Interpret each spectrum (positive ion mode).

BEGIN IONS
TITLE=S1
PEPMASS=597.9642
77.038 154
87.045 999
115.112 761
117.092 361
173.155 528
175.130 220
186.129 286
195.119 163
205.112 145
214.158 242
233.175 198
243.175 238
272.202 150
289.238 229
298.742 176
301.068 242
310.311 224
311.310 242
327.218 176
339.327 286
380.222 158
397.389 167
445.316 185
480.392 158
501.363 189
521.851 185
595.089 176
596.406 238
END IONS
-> Small ions: 115.112 C7H15O+, 87.045 C4H7O2+, 77.038 C6H5+. Formula: undetermined. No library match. Eluted at 524 s.

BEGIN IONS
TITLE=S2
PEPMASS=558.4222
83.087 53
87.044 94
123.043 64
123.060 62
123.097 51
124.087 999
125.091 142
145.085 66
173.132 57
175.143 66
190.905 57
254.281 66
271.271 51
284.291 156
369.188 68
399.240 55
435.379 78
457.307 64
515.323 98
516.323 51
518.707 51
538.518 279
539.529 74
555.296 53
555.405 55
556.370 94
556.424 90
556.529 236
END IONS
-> Small ions: 173.132 C13H17+, 87.044 C4H7O2+. Formula: undetermined. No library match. Eluted at 564 s.

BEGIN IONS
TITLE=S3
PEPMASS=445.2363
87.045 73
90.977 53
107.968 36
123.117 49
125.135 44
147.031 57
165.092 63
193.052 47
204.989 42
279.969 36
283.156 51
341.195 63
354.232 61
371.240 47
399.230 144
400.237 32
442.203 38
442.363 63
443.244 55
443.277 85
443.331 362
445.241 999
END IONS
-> Mass differences fit CH2O2 to 399.230. Small ions: 123.117 C9H15+. Formula: undetermined. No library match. Eluted at 580 s.

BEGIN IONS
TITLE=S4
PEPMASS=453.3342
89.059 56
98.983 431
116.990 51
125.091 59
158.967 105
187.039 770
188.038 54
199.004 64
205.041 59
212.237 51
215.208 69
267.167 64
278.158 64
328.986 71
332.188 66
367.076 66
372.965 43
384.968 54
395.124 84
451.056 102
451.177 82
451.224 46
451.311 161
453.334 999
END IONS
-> Small ions: 89.059 C4H9O2+. Candidate ion formulas, none certain: C23H50O6P+ 0.09. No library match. Eluted at 595 s.

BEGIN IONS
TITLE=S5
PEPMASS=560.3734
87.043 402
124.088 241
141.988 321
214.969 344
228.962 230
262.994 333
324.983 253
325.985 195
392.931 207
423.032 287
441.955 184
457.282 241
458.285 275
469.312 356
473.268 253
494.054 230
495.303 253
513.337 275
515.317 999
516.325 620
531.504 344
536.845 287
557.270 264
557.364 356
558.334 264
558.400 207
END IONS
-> Mass differences fit C2H7N to 515.317. Small ions: 87.043 C4H7O2+. Formula: undetermined. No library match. Eluted at 614 s.

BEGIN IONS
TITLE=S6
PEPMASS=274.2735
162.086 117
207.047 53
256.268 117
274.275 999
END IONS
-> Tentative composition C16H36NO2+. Eluted at 617 s.

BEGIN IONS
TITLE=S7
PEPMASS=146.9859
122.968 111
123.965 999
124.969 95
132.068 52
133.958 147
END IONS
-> Reads as inorganic or metal-containing ion. Eluted at 618 s.

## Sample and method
Organism or sample type: Homo sapiens
Instrument: maXis
Study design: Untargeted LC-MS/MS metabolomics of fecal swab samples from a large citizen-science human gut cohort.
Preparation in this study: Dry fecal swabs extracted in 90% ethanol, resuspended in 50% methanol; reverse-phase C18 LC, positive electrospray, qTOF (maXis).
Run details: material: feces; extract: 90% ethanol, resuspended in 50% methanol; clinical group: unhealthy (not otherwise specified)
Study: AmericanGut3K dataset
